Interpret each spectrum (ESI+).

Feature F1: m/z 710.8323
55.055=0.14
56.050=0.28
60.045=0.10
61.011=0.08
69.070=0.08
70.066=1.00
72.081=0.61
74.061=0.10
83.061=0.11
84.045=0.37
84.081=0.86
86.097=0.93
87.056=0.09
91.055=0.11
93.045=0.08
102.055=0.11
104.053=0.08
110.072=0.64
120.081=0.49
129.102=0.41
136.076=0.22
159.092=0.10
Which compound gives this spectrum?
By mass alone: 120.081 C8H10N+, 110.072 C5H8N3+, 86.097 C5H12N+, 84.081 C5H10N+, 84.045 C4H6NO+, 72.081 C4H10N+, 70.066 C4H8N+, 56.050 C3H6N+. No confident formula. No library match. Observed at 2.6 min.

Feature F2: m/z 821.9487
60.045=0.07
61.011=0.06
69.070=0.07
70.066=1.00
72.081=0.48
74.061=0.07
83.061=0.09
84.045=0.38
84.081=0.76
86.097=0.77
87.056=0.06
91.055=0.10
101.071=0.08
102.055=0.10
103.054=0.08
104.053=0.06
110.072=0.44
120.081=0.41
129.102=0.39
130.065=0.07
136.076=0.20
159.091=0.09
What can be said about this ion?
By mass alone: 120.081 C8H10N+, 110.072 C5H8N3+, 102.055 C4H8NO2+, 86.097 C5H12N+, 84.081 C5H10N+, 84.045 C4H6NO+, 72.081 C4H10N+, 70.066 C4H8N+. No confident formula. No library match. Observed at 2.6 min.

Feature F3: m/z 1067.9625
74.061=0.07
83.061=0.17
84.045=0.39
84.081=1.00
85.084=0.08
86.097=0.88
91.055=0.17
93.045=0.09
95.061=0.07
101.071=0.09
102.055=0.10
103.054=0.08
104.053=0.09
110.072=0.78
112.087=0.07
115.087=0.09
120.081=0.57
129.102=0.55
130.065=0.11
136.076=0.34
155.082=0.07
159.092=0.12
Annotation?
By mass alone: 159.092 C10H11N2+, 120.081 C8H10N+, 110.072 C5H8N3+, 91.055 C7H7+, 86.097 C5H12N+, 84.081 C5H10N+, 84.045 C4H6NO+, 83.061 C4H7N2+. No confident formula. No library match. Observed at 2.6 min.

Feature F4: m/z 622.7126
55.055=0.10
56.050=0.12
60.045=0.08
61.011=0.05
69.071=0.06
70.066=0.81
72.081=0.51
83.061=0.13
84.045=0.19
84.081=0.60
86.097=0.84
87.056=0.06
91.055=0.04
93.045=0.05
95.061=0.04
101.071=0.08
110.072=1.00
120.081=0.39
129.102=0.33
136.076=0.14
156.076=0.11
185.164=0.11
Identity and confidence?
By mass alone: 120.081 C8H10N+, 110.072 C5H8N3+, 86.097 C5H12N+, 84.081 C5H10N+, 84.045 C4H6NO+, 83.061 C4H7N2+, 72.081 C4H10N+, 70.066 C4H8N+. No confident formula. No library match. Observed at 2.6 min.

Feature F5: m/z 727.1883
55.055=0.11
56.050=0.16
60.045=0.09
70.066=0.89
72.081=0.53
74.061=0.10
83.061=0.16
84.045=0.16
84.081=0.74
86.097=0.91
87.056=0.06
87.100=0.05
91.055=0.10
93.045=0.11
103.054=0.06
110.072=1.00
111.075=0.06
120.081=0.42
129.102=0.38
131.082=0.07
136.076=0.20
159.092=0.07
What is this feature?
By mass alone: 120.081 C8H10N+, 110.072 C5H8N3+, 86.097 C5H12N+, 84.081 C5H10N+, 84.045 C4H6NO+, 83.061 C4H7N2+, 72.081 C4H10N+, 70.066 C4H8N+. No confident formula. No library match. Observed at 2.6 min.

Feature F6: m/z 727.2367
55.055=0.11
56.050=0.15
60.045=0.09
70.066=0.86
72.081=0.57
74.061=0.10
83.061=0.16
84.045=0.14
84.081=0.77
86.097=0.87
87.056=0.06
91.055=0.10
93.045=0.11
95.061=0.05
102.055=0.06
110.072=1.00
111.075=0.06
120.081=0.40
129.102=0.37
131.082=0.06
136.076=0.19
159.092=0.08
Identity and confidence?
By mass alone: 120.081 C8H10N+, 110.072 C5H8N3+, 86.097 C5H12N+, 84.081 C5H10N+, 83.061 C4H7N2+, 72.081 C4H10N+, 70.066 C4H8N+, 56.050 C3H6N+. No confident formula. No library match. Observed at 2.6 min.

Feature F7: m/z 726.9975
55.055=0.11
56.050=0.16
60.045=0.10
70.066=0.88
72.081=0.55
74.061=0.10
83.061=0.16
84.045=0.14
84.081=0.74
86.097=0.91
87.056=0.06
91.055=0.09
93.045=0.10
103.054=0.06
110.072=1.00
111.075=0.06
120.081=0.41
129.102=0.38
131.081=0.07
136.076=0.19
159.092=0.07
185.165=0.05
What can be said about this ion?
By mass alone: 120.081 C8H10N+, 110.072 C5H8N3+, 86.097 C5H12N+, 84.081 C5H10N+, 83.061 C4H7N2+, 72.081 C4H10N+, 70.066 C4H8N+, 56.050 C3H6N+. No confident formula. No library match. Observed at 2.7 min.

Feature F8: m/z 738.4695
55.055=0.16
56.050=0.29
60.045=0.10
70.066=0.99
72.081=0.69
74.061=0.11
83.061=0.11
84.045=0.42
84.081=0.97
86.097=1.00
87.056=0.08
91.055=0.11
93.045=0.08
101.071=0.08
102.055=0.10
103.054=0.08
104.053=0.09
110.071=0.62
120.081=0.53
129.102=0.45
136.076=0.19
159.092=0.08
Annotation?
By mass alone: 120.081 C8H10N+, 110.071 C5H8N3+, 86.097 C5H12N+, 84.081 C5H10N+, 84.045 C4H6NO+, 72.081 C4H10N+, 70.066 C4H8N+, 56.050 C3H6N+. No confident formula. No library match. Observed at 2.7 min.

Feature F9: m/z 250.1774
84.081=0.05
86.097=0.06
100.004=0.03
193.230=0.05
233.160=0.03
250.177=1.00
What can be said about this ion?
The ion is C13H25NNaO2+. This ion alone may not settle the call. Observed at 2.7 min.

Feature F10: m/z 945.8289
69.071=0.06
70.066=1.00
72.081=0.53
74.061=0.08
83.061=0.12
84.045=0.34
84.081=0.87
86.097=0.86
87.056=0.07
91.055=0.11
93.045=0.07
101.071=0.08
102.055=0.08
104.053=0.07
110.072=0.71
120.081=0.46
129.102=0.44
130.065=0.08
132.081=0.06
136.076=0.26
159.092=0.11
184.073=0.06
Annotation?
By mass alone: 120.081 C8H10N+, 110.072 C5H8N3+, 86.097 C5H12N+, 84.081 C5H10N+, 84.045 C4H6NO+, 83.061 C4H7N2+, 72.081 C4H10N+, 70.066 C4H8N+. No confident formula. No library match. Observed at 2.7 min.

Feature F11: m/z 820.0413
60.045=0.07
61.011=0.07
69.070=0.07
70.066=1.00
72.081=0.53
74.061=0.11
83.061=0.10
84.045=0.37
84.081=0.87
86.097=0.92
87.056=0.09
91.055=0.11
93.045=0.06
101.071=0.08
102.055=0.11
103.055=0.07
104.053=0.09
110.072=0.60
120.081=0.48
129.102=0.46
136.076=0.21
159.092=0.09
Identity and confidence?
By mass alone: 120.081 C8H10N+, 110.072 C5H8N3+, 102.055 C4H8NO2+, 86.097 C5H12N+, 84.081 C5H10N+, 84.045 C4H6NO+, 72.081 C4H10N+, 70.066 C4H8N+. No confident formula. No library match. Observed at 2.7 min.

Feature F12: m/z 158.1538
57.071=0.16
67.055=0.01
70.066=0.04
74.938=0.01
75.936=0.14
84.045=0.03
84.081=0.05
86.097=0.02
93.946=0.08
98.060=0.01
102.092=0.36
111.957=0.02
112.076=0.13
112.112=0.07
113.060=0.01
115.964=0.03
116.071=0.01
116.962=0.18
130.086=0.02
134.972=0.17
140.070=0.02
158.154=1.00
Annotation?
Precursor loses C2H6O to 112.112, C4H8 to 102.092. Tentative composition C9H20NO+. Observed at 2.7 min.

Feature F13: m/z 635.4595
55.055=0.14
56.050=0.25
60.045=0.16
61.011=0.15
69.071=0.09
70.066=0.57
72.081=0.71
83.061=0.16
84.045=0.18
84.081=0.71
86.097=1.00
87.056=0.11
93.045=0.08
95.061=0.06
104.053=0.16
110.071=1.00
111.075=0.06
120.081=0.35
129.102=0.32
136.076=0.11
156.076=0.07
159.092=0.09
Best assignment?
By mass alone: 120.081 C8H10N+, 110.071 C5H8N3+, 86.097 C5H12N+, 84.081 C5H10N+, 84.045 C4H6NO+, 72.081 C4H10N+, 70.066 C4H8N+, 56.050 C3H6N+. No confident formula. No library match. Observed at 2.8 min.

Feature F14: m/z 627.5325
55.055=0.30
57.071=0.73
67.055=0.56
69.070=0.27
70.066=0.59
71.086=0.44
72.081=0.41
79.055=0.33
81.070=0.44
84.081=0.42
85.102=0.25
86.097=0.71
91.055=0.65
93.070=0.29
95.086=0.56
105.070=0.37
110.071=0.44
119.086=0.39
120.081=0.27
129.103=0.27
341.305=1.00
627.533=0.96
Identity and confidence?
By mass alone: 95.086 C7H11+, 91.055 C7H7+, 86.097 C5H12N+, 81.070 C6H9+, 71.086 C5H11+, 70.066 C4H8N+, 67.055 C5H7+, 57.071 C4H9+. No confident formula. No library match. Observed at 2.8 min.

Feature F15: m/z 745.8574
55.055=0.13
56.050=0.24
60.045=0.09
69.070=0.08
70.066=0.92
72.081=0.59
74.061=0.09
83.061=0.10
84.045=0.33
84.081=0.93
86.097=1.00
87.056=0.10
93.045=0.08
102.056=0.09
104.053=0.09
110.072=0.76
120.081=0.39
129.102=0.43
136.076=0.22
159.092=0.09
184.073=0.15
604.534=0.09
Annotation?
By mass alone: 120.081 C8H10N+, 110.072 C5H8N3+, 86.097 C5H12N+, 84.081 C5H10N+, 84.045 C4H6NO+, 72.081 C4H10N+, 70.066 C4H8N+, 56.050 C3H6N+. No confident formula. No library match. Observed at 2.8 min.

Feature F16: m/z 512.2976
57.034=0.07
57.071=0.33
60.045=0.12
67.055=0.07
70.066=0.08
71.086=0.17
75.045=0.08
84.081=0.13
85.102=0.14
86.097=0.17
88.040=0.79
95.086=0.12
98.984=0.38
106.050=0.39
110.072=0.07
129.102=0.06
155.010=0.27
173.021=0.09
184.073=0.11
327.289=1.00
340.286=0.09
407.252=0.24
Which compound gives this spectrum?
Tentatively the lipid LPS 17:0 (C23H46NO9P, [M+H]+). Observed at 2.9 min.

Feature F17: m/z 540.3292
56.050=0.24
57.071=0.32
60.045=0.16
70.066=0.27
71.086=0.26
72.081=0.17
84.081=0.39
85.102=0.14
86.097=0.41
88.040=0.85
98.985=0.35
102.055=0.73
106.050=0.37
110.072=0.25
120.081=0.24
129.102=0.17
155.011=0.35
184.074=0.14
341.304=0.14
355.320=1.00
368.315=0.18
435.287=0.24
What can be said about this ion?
The ion is C25H51NO9P+. Likely class: Glycerophospholipids. Observed at 2.9 min.

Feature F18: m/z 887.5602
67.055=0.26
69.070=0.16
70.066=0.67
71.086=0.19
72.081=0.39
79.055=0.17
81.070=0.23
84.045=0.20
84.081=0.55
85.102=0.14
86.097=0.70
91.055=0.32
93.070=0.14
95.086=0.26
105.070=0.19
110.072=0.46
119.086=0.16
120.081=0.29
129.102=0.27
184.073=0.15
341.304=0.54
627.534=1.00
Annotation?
By mass alone: 120.081 C8H10N+, 110.072 C5H8N3+, 95.086 C7H11+, 91.055 C7H7+, 86.097 C5H12N+, 84.081 C5H10N+, 72.081 C4H10N+, 70.066 C4H8N+. No confident formula. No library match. Observed at 3.0 min.

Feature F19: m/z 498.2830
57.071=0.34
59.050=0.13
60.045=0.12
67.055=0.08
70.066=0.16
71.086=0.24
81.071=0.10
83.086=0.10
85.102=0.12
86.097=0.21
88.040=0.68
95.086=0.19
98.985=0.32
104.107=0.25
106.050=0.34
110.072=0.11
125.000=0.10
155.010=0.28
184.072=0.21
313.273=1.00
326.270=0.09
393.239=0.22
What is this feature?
Tentatively the lipid LPS 16:0 (C22H44NO9P, [M+H]+). Observed at 3.0 min.

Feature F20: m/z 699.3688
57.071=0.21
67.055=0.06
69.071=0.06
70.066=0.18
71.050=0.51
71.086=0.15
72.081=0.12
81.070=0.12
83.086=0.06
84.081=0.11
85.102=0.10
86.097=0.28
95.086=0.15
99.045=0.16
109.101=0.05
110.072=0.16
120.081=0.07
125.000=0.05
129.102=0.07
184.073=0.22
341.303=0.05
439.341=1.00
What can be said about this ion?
By mass alone: 110.072 C5H8N3+, 99.045 C5H7O2+, 95.086 C7H11+, 86.097 C5H12N+, 71.086 C5H11+, 71.050 C4H7O+, 70.066 C4H8N+, 57.071 C4H9+. Candidate ion formulas, none certain: C41H49F2N4O4+, score 0.37; C34H55N2O13+, score 0.09. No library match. Observed at 3.0 min.

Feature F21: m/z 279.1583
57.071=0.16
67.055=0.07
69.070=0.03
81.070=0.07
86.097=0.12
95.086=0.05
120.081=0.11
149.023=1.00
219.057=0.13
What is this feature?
By mass alone: 120.081 C8H10N+, 86.097 C5H12N+, 81.070 C6H9+, 67.055 C5H7+, 57.071 C4H9+. No confident formula. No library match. Observed at 3.0 min.

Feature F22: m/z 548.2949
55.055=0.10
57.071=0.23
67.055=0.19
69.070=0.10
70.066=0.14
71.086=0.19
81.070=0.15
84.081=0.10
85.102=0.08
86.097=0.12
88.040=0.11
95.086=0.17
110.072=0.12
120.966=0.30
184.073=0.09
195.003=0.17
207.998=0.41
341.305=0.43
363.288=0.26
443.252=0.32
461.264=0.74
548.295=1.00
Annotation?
The ion is C24H48NNaO9P+. Likely class: Glycerophospholipids. Observed at 3.1 min.

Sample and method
Instrument: Q Exactive Plus
Preparation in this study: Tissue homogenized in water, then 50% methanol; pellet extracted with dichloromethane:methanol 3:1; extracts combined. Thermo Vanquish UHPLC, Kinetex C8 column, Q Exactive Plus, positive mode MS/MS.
Run type: pooled QC
Method: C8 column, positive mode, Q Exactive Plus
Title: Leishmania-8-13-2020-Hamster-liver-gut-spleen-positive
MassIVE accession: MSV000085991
